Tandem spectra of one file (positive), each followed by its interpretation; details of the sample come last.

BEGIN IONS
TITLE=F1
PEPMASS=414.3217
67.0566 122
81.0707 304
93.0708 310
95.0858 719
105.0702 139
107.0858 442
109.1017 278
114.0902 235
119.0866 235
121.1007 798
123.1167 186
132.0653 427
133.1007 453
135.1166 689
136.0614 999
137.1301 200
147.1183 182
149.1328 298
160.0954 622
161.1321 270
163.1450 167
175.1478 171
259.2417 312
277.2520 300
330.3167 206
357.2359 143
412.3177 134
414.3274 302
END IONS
Peaks explained: 136.0614 C4H10NO4+, 95.0858 C7H11+. Ion formula probably C23H44NO5+. (p = 0.74). RT = 456 s

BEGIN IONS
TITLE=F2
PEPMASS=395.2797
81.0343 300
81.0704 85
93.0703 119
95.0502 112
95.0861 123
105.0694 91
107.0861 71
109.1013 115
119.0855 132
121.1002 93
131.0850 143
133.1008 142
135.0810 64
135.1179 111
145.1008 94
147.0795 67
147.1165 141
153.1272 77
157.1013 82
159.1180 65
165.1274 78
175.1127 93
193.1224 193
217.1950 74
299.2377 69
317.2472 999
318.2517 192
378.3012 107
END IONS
Ion formula probably C23H39O5+. This scan alone may not settle the call. (p = 0.72). RT = 444 s

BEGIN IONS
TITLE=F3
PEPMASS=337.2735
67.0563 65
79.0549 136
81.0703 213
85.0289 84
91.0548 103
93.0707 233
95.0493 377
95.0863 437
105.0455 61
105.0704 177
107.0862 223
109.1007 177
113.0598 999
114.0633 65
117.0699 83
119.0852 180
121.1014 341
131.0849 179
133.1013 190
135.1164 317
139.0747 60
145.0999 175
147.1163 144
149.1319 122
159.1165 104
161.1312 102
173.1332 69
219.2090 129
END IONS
Ion formula probably C21H37O3+. (p = 0.50). RT = 468 s

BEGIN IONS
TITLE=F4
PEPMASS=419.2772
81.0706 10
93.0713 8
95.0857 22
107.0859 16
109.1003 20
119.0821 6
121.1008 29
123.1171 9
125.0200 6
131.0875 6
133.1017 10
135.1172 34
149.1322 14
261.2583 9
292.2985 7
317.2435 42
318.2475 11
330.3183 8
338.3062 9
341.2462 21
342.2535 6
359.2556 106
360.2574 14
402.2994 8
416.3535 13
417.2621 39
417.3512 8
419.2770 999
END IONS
Precursor loses C2H4O2 to 359.2556. Peaks explained: 359.2556 C21H36NaO3+, 341.2462 C21H34NaO2+, 149.1322 C11H17+, 107.0859 C8H11+, 95.0857 C7H11+, 81.0706 C6H9+. Ion formula probably C23H40NaO5+. (p = 0.84). RT = 460 s

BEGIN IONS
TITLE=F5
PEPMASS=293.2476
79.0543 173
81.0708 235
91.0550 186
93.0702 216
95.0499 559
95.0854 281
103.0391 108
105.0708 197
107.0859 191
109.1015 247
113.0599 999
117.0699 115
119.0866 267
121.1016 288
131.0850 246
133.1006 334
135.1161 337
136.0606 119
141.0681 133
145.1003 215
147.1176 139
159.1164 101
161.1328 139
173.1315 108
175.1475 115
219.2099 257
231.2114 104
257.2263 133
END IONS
Precursor loses 2 H2O to 257.2263. Ion C19H33O2+, likely [M+H]+ of C19H32O2; structure open. (p = 0.71). RT = 425 s

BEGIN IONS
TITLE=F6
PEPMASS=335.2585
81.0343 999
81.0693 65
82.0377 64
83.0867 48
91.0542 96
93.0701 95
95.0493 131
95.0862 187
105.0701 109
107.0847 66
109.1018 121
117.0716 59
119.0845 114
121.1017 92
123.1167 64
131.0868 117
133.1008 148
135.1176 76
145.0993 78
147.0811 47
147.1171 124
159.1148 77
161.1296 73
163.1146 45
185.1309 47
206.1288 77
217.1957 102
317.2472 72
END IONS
Ion C21H35O3+, likely [M+H]+ of C21H34O3; structure open. (p = 0.71). RT = 411 s

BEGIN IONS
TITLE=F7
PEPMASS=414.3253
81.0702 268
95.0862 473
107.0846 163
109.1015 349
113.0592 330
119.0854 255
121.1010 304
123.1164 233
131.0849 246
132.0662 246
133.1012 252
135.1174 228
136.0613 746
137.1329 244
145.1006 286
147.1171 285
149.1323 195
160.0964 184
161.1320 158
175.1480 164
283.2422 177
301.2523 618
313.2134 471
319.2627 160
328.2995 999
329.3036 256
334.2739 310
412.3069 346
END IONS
By mass alone: 147.1171 C11H15+, 109.1015 C8H13+, 95.0862 C7H11+. RT = 433 s

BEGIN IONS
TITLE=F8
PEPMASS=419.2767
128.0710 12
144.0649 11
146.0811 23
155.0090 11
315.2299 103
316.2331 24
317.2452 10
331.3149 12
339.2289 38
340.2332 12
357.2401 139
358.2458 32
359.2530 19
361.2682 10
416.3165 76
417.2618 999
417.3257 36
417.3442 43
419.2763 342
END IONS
Ion formula probably C23H40NaO5+. This scan alone may not settle the call. RT = 439 s

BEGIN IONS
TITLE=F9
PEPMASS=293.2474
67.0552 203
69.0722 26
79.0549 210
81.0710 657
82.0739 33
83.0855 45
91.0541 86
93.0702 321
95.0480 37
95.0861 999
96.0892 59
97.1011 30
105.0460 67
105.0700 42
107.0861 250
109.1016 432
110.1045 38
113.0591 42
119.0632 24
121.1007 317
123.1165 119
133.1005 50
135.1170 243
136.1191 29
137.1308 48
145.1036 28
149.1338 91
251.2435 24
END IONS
Fragments: 109.1016 C8H13+, 95.0861 C7H11+. A weak lead: FA 18:3 methyl ester, C19H32O2, [M+H]+. (p = 0.56). RT = 463 s

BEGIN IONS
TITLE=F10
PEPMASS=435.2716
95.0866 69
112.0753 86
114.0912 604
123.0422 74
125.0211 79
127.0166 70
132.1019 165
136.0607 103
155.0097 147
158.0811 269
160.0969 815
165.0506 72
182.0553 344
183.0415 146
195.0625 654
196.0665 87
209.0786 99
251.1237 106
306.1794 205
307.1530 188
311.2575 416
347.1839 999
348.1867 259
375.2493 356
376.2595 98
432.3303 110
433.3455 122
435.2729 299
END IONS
Ion formula probably C23H40NaO6+. This scan alone may not settle the call. (p = 0.72). RT = 436 s

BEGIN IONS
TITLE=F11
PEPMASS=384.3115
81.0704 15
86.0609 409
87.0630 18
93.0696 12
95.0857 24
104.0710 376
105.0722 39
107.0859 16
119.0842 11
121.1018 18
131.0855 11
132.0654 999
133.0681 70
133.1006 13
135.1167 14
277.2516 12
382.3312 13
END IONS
By mass alone: 132.0654 C5H10NO3+, 104.0710 C4H10NO2+. RT = 423 s

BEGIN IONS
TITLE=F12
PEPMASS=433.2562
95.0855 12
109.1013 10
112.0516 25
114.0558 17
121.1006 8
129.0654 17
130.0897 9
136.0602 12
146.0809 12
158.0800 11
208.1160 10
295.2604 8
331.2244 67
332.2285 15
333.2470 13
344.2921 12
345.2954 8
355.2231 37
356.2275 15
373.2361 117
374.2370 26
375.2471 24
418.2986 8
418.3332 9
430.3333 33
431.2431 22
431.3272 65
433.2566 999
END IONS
Precursor loses C2H4O2 to 373.2361. Assigned ions: 373.2361 C21H34NaO4+, 331.2244 C19H32NaO3+, 109.1013 C8H13+, 95.0855 C7H11+. The ion is C23H38NaO6+. RT = 414 s

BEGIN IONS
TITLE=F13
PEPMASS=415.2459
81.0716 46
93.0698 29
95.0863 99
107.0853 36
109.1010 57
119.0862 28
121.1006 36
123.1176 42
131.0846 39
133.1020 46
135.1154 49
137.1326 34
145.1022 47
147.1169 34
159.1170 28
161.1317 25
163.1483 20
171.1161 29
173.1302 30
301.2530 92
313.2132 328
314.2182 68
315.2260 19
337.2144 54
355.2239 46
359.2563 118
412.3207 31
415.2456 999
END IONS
Main product ions: 359.2563 C21H36NaO3+, 313.2132 C19H30NaO2+, 95.0863 C7H11+. Ion C23H36NaO5+, likely [M+Na]+ of C23H36O5; structure open. (p = 0.84). RT = 427 s

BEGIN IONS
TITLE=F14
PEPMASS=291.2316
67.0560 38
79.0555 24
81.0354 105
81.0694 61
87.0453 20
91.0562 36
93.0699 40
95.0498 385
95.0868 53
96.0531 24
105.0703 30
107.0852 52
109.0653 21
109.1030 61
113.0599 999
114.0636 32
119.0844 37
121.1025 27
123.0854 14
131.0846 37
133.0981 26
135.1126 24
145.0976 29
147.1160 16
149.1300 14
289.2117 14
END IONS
Ion formula probably C19H31O2+. This ion alone may not settle the call. (p = 0.89). RT = 457 s

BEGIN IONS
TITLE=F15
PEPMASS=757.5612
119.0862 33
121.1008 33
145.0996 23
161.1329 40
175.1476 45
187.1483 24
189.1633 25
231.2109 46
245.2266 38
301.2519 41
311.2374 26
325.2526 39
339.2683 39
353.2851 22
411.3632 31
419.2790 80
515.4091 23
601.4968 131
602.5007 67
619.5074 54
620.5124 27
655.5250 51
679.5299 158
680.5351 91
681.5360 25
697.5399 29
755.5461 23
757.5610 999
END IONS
Precursor loses C2H4O2 to 697.5399. Ion formula probably C46H77O8+. (p = 0.58). RT = 433 s

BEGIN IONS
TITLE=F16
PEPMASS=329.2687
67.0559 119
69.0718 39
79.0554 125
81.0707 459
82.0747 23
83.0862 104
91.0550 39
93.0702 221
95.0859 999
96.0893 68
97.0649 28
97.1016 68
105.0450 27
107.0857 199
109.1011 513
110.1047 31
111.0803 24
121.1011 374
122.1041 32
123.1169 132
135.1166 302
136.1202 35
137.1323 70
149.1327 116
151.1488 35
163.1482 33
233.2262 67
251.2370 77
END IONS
Fragment formulas: 109.1011 C8H13+, 95.0859 C7H11+, 93.0702 C7H9+, 81.0707 C6H9+. [M+H]+ of C19H36O4; a weak lead is Avocadene 1-acetate, C=CCCCCCCCCCCCC(O)CC(O)COC(C)=O or something close to it. (p = 0.66). RT = 450 s.
Possible structures for C19H36O4 [M+H]+ (probability): Avocadene 1-acetate, C=CCCCCCCCCCCCC(O)CC(O)COC(C)=O: 0.66; [(3R,5R)-1,3-dihydroxyheptadec-16-en-5-yl] acetate, C=CCCCCCCCCCCC(CC(O)CCO)OC(C)=O: 0.07; 3,5-dihydroxyheptadec-16-enyl acetate, C=CCCCCCCCCCCC(O)CC(O)CCOC(C)=O: 0.05; 1,5-dihydroxyheptadec-16-en-3-yl acetate, C=CCCCCCCCCCCC(O)CC(CCO)OC(C)=O: 0.04; something else: 0.18

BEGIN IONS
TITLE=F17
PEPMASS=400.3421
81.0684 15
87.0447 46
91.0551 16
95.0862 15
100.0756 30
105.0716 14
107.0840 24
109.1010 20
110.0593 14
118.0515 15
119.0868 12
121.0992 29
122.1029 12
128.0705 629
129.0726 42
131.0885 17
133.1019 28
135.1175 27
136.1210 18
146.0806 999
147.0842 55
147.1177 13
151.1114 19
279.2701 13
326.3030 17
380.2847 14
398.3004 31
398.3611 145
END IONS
Assigned ions: 146.0806 C6H12NO3+, 128.0705 C6H10NO2+, 87.0447 C4H7O2+. Ion formula probably C23H46NO4+. (p = 0.64). RT = 435 s

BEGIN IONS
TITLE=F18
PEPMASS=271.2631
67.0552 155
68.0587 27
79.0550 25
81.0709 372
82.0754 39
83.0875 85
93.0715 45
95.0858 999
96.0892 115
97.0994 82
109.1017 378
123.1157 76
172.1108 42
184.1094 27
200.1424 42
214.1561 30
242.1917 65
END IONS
Unknown. RT = 447 s

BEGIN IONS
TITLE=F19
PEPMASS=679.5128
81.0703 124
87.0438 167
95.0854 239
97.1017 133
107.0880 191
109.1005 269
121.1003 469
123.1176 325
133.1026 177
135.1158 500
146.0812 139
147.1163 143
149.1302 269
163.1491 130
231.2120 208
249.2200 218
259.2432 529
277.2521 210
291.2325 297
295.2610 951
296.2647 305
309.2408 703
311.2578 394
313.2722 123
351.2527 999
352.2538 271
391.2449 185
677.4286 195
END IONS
Ion formula probably C40H71O8+. (p = 0.60). RT = 452 s

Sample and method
Source given for the study: food metagenome
Instrument: maXis
Preparation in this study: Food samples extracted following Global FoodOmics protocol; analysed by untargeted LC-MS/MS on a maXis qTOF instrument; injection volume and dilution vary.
Sample metadata: material: avocado; method: dilution 1x
Project: GFOP - subsets - Qemistree
